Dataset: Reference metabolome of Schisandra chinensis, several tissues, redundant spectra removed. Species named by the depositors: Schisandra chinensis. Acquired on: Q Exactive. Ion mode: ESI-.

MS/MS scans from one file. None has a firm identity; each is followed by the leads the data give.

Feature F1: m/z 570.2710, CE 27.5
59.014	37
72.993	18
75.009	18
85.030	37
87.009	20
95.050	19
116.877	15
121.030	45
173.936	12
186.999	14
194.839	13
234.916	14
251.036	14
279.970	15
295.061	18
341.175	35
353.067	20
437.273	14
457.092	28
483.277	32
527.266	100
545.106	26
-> Losses from the precursor: HNCO to 527.266. Ranked ion formulas (unconfirmed): C31H40NO9- (score 0.84, explains 71%). Top candidate: [M-H]- of C31H41NO9. Under C31H40NO9-: assigned ions: 527.266 C30H39O8-, 483.277 C29H39O6-, 353.067 C19H13O7-, 341.175 C21H25O4-, 295.061 C17H11O5-, 121.030 C7H5O2-, 95.050 C6H7O-, 87.009 C3H3O3-, 85.030 C4H5O2-, 75.009 C2H3O3-, 72.993 C2HO3-, 59.014 C2H3O2-. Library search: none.

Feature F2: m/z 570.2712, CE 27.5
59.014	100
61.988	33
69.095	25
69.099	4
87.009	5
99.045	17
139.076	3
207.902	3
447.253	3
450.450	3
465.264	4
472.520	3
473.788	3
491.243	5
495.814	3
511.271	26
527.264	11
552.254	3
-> Ion formula probably C31H40NO9-. Confidence 0.81.
Peak formulas, by exact mass: 511.271: C30H39O7- (loss of CHNO2); 99.045: C5H7O2-; 87.009: C3H3O3-; 59.014: C2H3O2-

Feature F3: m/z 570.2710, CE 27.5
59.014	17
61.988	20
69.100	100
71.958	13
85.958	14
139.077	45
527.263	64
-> By mass alone: 139.077 C8H11O2-, 59.014 C2H3O2-. Formula: undetermined. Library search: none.

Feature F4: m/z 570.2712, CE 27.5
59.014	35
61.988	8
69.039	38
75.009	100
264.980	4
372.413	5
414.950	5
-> By mass alone: 75.009 C2H3O3-, 59.014 C2H3O2-. Formula: undetermined. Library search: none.

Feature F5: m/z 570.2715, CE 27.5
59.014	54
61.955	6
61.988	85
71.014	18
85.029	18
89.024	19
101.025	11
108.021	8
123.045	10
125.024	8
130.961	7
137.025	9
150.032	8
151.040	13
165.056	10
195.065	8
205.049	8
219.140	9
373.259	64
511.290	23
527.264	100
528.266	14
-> By mass alone: 125.024 C6H5O3-, 123.045 C7H7O2-, 101.025 C4H5O3-, 89.024 C3H5O3-, 85.029 C4H5O2-, 71.014 C3H3O2-, 59.014 C2H3O2-. Formula: undetermined. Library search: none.

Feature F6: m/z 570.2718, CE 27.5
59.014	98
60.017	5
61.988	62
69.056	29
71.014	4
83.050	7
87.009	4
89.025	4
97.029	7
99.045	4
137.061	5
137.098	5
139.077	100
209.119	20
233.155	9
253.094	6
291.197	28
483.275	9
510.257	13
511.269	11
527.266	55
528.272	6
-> Losses from the precursor: HNCO to 527.266. Ranked ion formulas (unconfirmed): C31H40NO9- (score 0.60, explains 80%). Under C31H40NO9-: fragment formulas: 527.266 C30H39O8-, 483.275 C29H39O6-, 291.197 C18H27O3-, 253.094 C9H17O8-, 233.155 C15H21O2-, 209.119 C12H17O3-, 139.077 C8H11O2-, 137.098 C9H13O-, 137.061 C8H9O2-, 97.029 C5H5O2-, 83.050 C5H7O-, 71.014 C3H3O2-, 59.014 C2H3O2-. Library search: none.

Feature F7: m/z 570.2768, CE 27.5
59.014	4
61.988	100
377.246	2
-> Formula: undetermined. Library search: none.

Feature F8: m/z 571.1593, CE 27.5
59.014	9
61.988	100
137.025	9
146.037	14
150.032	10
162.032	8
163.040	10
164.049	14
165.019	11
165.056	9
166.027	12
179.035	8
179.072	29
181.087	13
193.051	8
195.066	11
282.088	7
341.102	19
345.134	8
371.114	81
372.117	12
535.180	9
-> Ion formula probably C26H32ClO12-. Confidence 0.59.
Peak formulas, by exact mass: 371.114: C20H19O7-; 341.102: C13H22ClO8-; 195.066: C10H11O4-; 193.051: C10H9O4-; 181.087: C10H13O3-; 179.072: C10H11O3-; 179.035: C9H7O4-; 166.027: C8H6O4-•; 165.056: C9H9O3-; 165.019: C8H5O4-; 164.049: C9H8O3-•; 163.040: C9H7O3-; 150.032: C8H6O3-•; 146.037: C9H6O2-•; 137.025: C7H5O3-; 59.014: C2H3O2-

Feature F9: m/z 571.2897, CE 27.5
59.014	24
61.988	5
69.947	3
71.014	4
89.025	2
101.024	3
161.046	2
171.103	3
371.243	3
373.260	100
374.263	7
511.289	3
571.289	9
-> Ion formula probably C26H48ClO11-. Confidence 0.66.
Peak formulas, by exact mass: 571.289: precursor; 373.260: C20H37O6-; 71.014: C3H3O2-; 59.014: C2H3O2-

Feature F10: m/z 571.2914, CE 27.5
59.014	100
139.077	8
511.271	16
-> Ion formula probably C32H43O9-. Confidence 0.73.
Peak formulas, by exact mass: 511.271: C30H39O7- (loss of C2H4O2); 139.077: C8H11O2-; 59.014: C2H3O2-

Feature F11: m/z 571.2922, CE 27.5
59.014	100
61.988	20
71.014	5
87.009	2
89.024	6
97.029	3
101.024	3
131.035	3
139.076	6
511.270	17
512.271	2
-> Ion formula probably C32H43O9-. Confidence 0.73.
Peak formulas, by exact mass: 511.270: C30H39O7- (loss of C2H4O2); 139.076: C8H11O2-; 89.024: C3H5O3-; 71.014: C3H3O2-; 59.014: C2H3O2-

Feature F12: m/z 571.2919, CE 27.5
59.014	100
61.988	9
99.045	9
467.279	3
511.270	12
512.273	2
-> Ion formula probably C32H43O9-. Confidence 0.73.
Peak formulas, by exact mass: 511.270: C30H39O7- (loss of C2H4O2); 99.045: C5H7O2-; 59.014: C2H3O2-

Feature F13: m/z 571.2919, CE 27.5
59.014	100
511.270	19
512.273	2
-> Ion formula probably C32H43O9-. Confidence 0.73.
Peak formulas, by exact mass: 511.270: C30H39O7- (loss of C2H4O2); 59.014: C2H3O2-

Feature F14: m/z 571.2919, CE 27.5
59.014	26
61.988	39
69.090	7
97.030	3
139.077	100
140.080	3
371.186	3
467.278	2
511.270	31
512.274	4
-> Ion formula probably C32H43O9-. Confidence 0.59.
Peak formulas, by exact mass: 511.270: C30H39O7- (loss of C2H4O2); 139.077: C8H11O2-; 59.014: C2H3O2-

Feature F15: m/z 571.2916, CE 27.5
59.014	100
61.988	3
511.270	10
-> Ion formula probably C32H43O9-. Confidence 0.73.
Peak formulas, by exact mass: 511.270: C30H39O7- (loss of C2H4O2); 59.014: C2H3O2-

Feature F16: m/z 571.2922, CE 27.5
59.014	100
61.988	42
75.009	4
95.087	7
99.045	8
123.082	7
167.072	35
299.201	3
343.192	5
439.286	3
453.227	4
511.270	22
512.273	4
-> Ion formula probably C32H43O9-. Confidence 0.73.
Peak formulas, by exact mass: 511.270: C30H39O7- (loss of C2H4O2); 343.192: C21H27O4-; 167.072: C9H11O3-; 123.082: C8H11O-; 99.045: C5H7O2-; 95.087: C7H11-; 75.009: C2H3O3-; 59.014: C2H3O2-

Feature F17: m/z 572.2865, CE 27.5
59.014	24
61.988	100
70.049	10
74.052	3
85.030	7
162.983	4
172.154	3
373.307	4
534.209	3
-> Ion formula probably C31H42NO9-. Confidence 0.51.
Peak formulas, by exact mass: 85.030: C4H5O2-; 59.014: C2H3O2-

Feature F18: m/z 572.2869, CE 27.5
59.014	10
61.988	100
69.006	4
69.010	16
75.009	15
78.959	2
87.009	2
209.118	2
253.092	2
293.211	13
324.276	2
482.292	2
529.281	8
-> Ion formula probably C31H42NO9-. Confidence 0.73.
Peak formulas, by exact mass: 529.281: C30H41O8- (loss of HNCO); 75.009: C2H3O3-; 59.014: C2H3O2-

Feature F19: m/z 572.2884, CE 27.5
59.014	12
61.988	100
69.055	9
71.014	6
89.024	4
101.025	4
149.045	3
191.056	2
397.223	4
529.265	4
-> Ion formula probably C31H42NO9-. Confidence 0.73.
Peak formulas, by exact mass: 397.223: C21H33O7-; 101.025: C4H5O3-; 89.024: C3H5O3-; 71.014: C3H3O2-; 59.014: C2H3O2-

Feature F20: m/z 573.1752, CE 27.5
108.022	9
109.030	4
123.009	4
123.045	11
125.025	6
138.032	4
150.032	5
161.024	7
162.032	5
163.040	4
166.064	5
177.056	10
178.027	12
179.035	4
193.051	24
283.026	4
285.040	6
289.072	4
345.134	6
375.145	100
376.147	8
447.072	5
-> Ion formula probably C26H34ClO12-. Class: Lignan glycosides. Confidence 0.84.
Peak formulas, by exact mass: 447.072: C18H20ClO11-; 375.145: C20H23O7-; 345.134: C13H26ClO8-; 289.072: C15H13O6-; 285.040: C15H9O6-; 193.051: C10H9O4-; 179.035: C9H7O4-; 178.027: C9H6O4-•; 177.056: C10H9O3-; 163.040: C9H7O3-; 161.024: C9H5O3-; 125.025: C6H5O3-; 123.045: C7H7O2-; 109.030: C6H5O2-

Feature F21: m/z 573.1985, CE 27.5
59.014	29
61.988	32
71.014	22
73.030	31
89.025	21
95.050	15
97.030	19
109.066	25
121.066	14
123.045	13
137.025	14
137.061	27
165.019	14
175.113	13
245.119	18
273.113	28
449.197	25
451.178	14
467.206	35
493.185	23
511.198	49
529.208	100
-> Ion formula probably C29H33O12-. Confidence 0.83.
Peak formulas, by exact mass: 529.208: C28H33O10- (loss of CO2); 511.198: C28H31O9- (loss of CH2O3); 451.178: C26H27O7-; 449.197: C27H29O6-; 273.113: C16H17O4-; 245.119: C15H17O3-; 175.113: C12H15O-; 165.019: C8H5O4-; 137.061: C8H9O2-; 137.025: C7H5O3-; 123.045: C7H7O2-; 121.066: C8H9O-; 109.066: C7H9O-; 97.030: C5H5O2-; 95.050: C6H7O-; 89.025: C3H5O3-; 73.030: C3H5O2-; 71.014: C3H3O2-; 59.014: C2H3O2-

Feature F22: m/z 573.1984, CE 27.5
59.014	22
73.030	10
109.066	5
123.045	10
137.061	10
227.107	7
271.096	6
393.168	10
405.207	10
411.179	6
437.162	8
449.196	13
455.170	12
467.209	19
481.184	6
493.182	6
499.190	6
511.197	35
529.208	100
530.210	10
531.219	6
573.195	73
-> Losses from the precursor: CO2 to 529.208. By mass alone: 123.045 C7H7O2-, 109.066 C7H9O-, 73.030 C3H5O2-, 59.014 C2H3O2-. Formula: undetermined. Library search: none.
